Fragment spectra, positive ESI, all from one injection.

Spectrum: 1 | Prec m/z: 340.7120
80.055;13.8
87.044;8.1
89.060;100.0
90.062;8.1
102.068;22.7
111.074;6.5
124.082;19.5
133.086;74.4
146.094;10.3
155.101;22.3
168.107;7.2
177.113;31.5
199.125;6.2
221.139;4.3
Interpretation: Small ions: 133.086 C6H13O3+, 89.060 C4H9O2+, 87.044 C4H7O2+. Retention time: 3.1 min.

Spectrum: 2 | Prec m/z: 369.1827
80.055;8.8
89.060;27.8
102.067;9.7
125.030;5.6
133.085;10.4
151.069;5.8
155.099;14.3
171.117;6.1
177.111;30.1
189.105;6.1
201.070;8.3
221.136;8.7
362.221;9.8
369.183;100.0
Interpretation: Best ion formula, uncertain: C20H30ClO4+. Retention time: 3.1 min.

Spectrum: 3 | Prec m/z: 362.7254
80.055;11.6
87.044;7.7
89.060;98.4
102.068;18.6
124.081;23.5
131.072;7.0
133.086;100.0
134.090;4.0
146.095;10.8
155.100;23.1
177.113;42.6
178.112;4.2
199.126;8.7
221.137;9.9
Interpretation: Small ions: 133.086 C6H13O3+, 89.060 C4H9O2+, 87.044 C4H7O2+. Retention time: 3.2 min.

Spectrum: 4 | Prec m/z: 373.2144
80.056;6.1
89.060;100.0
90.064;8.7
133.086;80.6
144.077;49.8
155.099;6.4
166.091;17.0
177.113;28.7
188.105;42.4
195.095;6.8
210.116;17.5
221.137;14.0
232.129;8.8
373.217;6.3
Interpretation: Reads as magnesium adduct ion (MgC11H33N4O8+). (p = 0.58). Retention time: 3.2 min.

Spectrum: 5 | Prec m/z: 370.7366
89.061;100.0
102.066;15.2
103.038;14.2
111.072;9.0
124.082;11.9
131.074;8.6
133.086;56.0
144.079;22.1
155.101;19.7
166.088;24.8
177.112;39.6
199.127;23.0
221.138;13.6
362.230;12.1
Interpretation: Small ions: 133.086 C6H13O3+, 103.038 C4H7O3+. Retention time: 3.2 min.

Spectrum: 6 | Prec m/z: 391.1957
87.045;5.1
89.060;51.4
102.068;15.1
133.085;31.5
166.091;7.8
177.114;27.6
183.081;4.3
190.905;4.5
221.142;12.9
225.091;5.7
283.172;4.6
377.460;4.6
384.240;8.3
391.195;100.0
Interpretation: Best ion formula, uncertain: C16H32NaO9+. This ion alone may not settle the call. (p = 0.54). Retention time: 3.2 min.

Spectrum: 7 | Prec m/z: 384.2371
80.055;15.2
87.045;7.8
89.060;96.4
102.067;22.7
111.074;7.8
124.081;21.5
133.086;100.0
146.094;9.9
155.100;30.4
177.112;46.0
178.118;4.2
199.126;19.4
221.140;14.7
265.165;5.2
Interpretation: Small ions: 133.086 C6H13O3+, 89.060 C4H9O2+. Tentative formulas, best first: C20H34NO6+ (62% of fragment height). Retention time: 3.2 min.

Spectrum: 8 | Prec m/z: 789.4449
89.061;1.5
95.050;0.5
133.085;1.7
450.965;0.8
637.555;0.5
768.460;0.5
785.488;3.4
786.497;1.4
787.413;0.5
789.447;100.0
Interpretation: Best ion formula, uncertain: C34H70NaO18+. This ion alone may not settle the call. Retention time: 3.2 min.

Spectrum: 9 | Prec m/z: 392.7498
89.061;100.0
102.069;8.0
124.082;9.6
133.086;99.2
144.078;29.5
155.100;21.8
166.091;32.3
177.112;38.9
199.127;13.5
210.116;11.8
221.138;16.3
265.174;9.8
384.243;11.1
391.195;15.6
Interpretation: Small ions: 133.086 C6H13O3+, 89.061 C4H9O2+. Retention time: 3.2 min.

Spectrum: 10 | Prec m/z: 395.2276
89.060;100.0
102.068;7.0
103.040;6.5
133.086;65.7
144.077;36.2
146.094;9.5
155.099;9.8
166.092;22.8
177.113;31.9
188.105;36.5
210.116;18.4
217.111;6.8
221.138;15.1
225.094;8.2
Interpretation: Small ions: 133.086 C6H13O3+, 89.060 C4H9O2+. Retention time: 3.2 min.

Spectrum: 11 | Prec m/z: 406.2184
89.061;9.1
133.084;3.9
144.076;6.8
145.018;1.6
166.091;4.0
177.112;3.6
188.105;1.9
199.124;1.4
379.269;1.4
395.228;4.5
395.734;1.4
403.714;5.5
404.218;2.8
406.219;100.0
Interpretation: Best ion formula, uncertain: C20H33NNaO6+. This ion alone may not settle the call. Retention time: 3.2 min.

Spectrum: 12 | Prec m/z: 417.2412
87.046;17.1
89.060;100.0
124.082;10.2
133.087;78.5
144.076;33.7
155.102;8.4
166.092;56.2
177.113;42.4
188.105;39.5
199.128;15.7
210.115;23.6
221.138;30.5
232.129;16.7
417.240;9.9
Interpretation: Small ions: 144.076 C5H10N3O2+, 89.060 C4H9O2+. Retention time: 3.3 min.

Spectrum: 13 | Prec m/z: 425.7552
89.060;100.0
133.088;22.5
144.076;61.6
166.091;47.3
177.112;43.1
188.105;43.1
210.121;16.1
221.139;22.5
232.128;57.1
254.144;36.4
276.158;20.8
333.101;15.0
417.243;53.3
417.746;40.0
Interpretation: Small ions: 89.060 C4H9O2+. Retention time: 3.3 min.

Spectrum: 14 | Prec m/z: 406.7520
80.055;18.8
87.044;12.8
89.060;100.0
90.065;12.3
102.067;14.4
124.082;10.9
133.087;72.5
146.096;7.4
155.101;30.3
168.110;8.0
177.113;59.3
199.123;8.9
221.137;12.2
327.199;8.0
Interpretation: Small ions: 146.096 C10H12N+, 89.060 C4H9O2+, 87.044 C4H7O2+. Retention time: 3.3 min.

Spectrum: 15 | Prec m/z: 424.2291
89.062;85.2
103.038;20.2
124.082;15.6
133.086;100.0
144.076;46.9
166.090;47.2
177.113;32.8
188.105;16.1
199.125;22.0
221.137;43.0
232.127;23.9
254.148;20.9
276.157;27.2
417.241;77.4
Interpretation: Reads as magnesium adduct ion (MgC16H37N4O5Cl+). (p = 0.66). Retention time: 3.3 min.

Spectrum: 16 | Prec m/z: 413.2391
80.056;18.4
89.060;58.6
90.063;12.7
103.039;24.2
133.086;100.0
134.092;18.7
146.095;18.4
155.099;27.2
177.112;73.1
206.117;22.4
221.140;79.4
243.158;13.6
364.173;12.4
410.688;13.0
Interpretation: Best ion formula, uncertain: C18H37O10+. This scan alone may not settle the call. Retention time: 3.3 min.

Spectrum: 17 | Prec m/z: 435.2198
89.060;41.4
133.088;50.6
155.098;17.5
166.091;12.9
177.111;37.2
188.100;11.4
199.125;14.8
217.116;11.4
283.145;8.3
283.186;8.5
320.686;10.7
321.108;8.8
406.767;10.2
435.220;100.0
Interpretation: Best ion formula, uncertain: C18H36NaO10+. This ion alone may not settle the call. Retention time: 3.3 min.

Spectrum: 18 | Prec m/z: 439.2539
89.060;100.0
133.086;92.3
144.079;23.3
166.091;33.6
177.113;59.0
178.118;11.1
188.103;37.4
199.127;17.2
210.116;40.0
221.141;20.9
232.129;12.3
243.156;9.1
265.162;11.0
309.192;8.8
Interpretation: Best ion formula, uncertain: C20H39O10+. This ion alone may not settle the call. (p = 0.72). Retention time: 3.3 min.

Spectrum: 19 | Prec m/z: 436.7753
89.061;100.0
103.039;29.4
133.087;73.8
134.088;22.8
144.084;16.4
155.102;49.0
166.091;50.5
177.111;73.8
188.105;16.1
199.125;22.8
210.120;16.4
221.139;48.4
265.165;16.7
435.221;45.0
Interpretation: Small ions: 103.039 C4H7O3+. Retention time: 3.3 min.

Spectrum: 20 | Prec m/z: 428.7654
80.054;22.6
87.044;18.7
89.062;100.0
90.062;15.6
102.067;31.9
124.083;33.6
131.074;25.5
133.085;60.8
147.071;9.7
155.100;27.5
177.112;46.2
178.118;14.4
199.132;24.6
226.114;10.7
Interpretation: Small ions: 87.044 C4H7O2+. Retention time: 3.3 min.

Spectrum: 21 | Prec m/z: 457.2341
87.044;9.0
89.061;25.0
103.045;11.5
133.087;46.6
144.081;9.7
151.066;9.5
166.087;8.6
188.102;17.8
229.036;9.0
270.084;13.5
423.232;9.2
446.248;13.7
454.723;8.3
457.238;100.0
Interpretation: Small ions: 144.081 C10H10N+, 87.044 C4H7O2+. Retention time: 3.3 min.

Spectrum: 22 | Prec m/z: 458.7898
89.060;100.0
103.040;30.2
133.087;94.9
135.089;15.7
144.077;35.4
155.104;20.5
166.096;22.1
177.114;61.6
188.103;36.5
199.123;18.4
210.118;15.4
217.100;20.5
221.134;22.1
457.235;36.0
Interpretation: Small ions: 89.060 C4H9O2+. Retention time: 3.4 min.

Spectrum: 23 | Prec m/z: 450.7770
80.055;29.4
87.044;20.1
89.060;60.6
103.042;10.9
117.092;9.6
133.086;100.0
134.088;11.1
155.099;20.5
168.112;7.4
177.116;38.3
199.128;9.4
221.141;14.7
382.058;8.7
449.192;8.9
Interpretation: Small ions: 133.086 C6H13O3+, 89.060 C4H9O2+, 87.044 C4H7O2+. Retention time: 3.4 min.

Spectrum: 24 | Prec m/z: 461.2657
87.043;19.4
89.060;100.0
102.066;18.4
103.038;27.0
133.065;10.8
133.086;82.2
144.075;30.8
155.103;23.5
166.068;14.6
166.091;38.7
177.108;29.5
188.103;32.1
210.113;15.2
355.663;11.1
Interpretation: Small ions: 133.086 C6H13O3+, 103.038 C4H7O3+, 89.060 C4H9O2+. Retention time: 3.4 min.

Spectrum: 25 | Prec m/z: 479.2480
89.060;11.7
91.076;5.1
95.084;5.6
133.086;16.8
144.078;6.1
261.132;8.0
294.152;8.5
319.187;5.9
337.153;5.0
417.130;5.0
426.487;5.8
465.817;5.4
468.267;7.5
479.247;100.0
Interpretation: Best ion formula, uncertain: C20H40NaO11+. This ion alone may not settle the call. Retention time: 3.4 min.

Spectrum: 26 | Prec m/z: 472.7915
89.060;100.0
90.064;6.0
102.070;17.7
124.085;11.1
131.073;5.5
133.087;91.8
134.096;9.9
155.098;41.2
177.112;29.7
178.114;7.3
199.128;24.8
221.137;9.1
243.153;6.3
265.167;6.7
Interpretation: Small ions: 134.096 C9H12N+, 89.060 C4H9O2+. Retention time: 3.4 min.

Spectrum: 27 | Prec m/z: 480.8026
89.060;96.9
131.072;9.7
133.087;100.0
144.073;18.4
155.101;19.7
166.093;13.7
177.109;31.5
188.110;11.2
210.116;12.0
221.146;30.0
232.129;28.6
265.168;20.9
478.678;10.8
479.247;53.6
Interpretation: Small ions: 89.060 C4H9O2+. Retention time: 3.4 min.

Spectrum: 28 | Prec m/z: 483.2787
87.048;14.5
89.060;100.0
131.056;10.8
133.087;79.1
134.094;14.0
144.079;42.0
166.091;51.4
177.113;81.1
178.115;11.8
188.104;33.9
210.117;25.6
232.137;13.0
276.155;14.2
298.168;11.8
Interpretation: Small ions: 89.060 C4H9O2+. Retention time: 3.4 min.

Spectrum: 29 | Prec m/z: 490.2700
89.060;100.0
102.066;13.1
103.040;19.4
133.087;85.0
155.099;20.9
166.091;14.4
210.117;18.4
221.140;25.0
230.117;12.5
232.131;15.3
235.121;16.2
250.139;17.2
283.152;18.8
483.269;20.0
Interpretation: Small ions: 89.060 C4H9O2+. Retention time: 3.4 min.

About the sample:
Organism or sample type: Homo sapiens
Mass spectrometer: maXis impact HD
Sample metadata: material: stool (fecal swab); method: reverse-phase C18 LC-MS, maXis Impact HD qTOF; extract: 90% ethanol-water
Study: American Gut Phase 1 - Metabolomics
